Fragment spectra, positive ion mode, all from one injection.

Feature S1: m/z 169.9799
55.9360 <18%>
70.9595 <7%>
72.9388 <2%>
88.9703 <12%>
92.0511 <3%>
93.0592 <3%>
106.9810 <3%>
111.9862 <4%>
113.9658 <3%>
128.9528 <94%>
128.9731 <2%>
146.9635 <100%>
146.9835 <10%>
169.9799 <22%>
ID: Reads as inorganic or metal-containing ion. (p = 0.80). Retention time: 7.0 min.

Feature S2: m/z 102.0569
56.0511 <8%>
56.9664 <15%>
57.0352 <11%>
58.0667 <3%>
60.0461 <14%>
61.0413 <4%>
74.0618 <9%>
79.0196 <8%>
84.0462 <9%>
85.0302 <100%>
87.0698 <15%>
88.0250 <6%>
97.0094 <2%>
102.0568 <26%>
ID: Mass differences fit NH3 to 85.0302, C2H2O to 60.0461, CH3NO to 57.0352. No formula scored well. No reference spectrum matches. Retention time: 7.1 min.

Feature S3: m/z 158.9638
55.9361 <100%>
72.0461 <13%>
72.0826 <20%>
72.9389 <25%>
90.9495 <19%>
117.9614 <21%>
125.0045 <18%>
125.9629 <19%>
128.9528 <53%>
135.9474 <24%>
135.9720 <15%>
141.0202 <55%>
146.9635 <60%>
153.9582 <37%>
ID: Reads as inorganic or metal-containing ion. (p = 0.80). Retention time: 7.1 min.

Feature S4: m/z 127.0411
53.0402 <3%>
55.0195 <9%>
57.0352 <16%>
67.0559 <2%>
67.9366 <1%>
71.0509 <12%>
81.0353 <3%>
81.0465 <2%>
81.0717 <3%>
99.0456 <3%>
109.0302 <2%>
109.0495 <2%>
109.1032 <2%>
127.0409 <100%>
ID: Mass differences fit H2O to 109.0302, CO to 99.0456, CH2O2 to 81.0353, C2H2O3 to 53.0402. No formula scored well. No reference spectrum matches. Retention time: 7.2 min.

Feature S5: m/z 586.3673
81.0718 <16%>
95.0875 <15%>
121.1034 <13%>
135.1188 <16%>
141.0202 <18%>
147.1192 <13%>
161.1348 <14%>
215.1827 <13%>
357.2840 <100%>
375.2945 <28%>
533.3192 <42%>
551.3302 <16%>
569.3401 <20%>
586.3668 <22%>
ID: Formula candidates: C33H52N3O4S+ 0.50. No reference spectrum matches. Retention time: 7.2 min.

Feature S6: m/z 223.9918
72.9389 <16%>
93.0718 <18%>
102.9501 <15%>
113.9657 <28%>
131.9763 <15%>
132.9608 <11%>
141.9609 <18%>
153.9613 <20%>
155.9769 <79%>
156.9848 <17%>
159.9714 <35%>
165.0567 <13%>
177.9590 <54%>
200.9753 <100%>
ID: Reads as inorganic or metal-containing ion. (p = 0.80). Retention time: 7.2 min.

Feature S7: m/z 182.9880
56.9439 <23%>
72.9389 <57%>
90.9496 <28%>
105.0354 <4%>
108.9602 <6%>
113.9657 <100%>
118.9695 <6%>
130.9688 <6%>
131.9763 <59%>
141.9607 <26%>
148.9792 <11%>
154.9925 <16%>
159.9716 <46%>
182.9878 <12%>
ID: Reads as inorganic or metal-containing ion. (p = 0.80). Retention time: 7.3 min.

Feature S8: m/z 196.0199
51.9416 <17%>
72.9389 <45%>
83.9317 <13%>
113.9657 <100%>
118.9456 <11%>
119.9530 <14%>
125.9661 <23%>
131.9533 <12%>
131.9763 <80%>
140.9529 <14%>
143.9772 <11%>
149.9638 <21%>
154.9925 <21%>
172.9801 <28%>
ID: Reads as inorganic or metal-containing ion. (p = 0.80). Retention time: 7.3 min.

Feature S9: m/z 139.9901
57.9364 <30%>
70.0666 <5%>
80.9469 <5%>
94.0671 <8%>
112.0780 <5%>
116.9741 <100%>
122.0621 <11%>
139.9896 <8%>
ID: Reads as inorganic or metal-containing ion. (p = 0.80). Retention time: 7.3 min.

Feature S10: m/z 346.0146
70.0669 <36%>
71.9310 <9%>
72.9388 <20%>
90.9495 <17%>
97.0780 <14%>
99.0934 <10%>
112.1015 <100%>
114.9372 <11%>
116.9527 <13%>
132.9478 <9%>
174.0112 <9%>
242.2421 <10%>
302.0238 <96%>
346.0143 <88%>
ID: Reads as calcium adduct ion (CaC15H13NO4Cl+). (p = 0.61). Retention time: 7.4 min.

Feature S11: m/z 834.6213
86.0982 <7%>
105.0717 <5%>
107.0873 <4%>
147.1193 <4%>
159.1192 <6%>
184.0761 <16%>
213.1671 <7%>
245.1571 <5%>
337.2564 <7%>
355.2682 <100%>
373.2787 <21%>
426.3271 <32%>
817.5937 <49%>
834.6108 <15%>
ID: Ion formula probably C45H89NO10P+. This spectrum alone may not be enough to confirm it. Retention time: 7.4 min.

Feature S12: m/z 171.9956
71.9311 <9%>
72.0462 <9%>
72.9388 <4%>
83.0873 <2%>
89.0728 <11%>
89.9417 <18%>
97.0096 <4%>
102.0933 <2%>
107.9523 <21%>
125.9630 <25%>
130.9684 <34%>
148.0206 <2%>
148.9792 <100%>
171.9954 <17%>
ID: Reads as inorganic or metal-containing ion. (p = 0.80). Retention time: 7.4 min.

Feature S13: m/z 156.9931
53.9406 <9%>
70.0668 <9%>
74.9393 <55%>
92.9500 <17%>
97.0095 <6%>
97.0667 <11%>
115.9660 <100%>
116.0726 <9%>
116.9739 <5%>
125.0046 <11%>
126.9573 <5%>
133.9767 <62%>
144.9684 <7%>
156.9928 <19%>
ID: Reads as inorganic or metal-containing ion. (p = 0.80). Retention time: 7.5 min.

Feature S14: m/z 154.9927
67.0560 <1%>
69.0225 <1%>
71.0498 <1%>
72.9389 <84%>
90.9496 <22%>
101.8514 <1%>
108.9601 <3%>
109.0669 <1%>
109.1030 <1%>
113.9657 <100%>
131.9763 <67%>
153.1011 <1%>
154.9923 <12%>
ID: Reads as inorganic or metal-containing ion. (p = 0.80). Retention time: 7.5 min.

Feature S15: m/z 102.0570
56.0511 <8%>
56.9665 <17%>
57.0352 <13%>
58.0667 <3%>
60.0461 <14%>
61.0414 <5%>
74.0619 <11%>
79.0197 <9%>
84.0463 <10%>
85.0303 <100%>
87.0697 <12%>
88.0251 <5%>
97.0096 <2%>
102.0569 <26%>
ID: Mass differences fit NH3 to 85.0303, CO to 74.0619, C2H2O to 60.0461, CH3NO to 57.0352. No formula scored well. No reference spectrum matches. Retention time: 7.5 min.

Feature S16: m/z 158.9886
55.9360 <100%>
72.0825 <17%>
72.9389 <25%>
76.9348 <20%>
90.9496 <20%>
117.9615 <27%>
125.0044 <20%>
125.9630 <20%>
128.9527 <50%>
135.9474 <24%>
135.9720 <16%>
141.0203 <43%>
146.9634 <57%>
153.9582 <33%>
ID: Reads as inorganic or metal-containing ion. (p = 0.80). Retention time: 7.6 min.

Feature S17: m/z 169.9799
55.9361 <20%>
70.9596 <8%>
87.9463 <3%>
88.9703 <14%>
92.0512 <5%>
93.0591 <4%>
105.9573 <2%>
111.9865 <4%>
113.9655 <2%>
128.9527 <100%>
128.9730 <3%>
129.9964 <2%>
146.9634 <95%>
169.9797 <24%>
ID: Reads as inorganic or metal-containing ion. (p = 0.80). Retention time: 7.6 min.

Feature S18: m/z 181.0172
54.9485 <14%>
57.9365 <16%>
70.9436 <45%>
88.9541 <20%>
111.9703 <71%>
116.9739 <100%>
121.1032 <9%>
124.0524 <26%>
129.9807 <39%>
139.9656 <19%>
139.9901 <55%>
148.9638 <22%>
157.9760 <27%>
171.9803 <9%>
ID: Reads as inorganic or metal-containing ion. (p = 0.80). Retention time: 7.7 min.

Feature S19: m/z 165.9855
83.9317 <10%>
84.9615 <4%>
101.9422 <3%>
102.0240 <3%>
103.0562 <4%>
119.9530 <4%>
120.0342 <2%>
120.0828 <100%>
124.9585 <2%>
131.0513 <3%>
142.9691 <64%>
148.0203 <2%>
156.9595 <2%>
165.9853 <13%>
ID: Reads as inorganic or metal-containing ion. (p = 0.80). Retention time: 7.8 min.

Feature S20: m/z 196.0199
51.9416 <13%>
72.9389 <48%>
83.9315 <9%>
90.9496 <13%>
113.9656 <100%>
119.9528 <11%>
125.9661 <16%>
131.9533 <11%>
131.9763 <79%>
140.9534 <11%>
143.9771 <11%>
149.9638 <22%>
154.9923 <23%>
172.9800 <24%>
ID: Reads as inorganic or metal-containing ion. (p = 0.80). Retention time: 7.8 min.

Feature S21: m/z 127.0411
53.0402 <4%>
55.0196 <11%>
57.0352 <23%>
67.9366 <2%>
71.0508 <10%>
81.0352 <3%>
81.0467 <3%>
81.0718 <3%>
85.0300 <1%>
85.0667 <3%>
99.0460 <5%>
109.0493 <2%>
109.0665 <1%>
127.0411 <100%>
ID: Mass differences fit CO to 99.0460, CH2O2 to 81.0352, C2H2O3 to 53.0402. No formula scored well. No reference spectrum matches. Retention time: 7.9 min.

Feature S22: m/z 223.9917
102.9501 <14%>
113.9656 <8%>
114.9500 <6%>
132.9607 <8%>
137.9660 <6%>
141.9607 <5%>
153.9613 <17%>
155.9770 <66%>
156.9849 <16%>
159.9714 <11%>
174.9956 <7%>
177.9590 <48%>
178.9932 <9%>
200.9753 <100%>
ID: Reads as inorganic or metal-containing ion. (p = 0.80). Retention time: 7.9 min.

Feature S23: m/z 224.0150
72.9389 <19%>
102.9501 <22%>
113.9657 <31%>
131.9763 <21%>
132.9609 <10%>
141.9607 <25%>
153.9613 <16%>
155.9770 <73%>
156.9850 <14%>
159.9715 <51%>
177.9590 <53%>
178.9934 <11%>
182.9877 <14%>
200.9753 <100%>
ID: Reads as inorganic or metal-containing ion. (p = 0.80). Retention time: 8.0 min.

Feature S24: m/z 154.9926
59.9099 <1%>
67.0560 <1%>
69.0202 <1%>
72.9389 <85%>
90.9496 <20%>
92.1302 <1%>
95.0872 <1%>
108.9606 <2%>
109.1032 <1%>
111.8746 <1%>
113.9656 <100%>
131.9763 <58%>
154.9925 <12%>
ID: Reads as inorganic or metal-containing ion. (p = 0.80). Retention time: 8.0 min.

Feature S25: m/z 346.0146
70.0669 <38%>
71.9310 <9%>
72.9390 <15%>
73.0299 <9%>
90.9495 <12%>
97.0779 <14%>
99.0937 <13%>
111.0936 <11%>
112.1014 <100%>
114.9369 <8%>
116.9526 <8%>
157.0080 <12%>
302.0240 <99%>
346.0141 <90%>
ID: Reads as calcium adduct ion (CaC15H13NO4Cl+). (p = 0.61). Retention time: 8.0 min.

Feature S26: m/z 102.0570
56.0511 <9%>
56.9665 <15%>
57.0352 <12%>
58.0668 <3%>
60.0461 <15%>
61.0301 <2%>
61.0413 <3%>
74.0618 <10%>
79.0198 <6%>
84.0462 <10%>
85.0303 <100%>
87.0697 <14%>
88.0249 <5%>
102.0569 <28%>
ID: Mass differences fit NH3 to 85.0303, C2H2O to 60.0461, CH3NO to 57.0352. No formula scored well. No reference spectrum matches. Retention time: 8.0 min.

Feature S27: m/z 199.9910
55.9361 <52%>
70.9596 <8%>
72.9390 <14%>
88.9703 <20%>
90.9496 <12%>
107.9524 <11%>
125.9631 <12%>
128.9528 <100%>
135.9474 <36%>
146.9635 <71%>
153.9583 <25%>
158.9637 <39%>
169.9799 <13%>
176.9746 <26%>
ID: Reads as inorganic or metal-containing ion. (p = 0.80). Retention time: 8.1 min.

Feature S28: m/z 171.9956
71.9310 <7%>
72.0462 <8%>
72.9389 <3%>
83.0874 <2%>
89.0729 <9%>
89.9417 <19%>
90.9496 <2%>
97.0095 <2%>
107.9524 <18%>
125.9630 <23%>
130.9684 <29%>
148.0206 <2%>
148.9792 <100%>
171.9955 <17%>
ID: Reads as inorganic or metal-containing ion. (p = 0.80). Retention time: 8.1 min.

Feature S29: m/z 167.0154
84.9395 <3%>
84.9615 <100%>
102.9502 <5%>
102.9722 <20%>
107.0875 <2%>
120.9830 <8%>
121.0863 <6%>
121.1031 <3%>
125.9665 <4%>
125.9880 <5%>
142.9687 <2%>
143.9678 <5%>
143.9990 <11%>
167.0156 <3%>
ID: Reads as iron adduct ion (FeC7H11O+). (p = 0.82). Retention time: 8.1 min.

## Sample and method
Sample origin: Homo sapiens
Study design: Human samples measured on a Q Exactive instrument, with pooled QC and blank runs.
Method: Q Exactive
Study: data grenoble-08-06-2020-blabla
Repository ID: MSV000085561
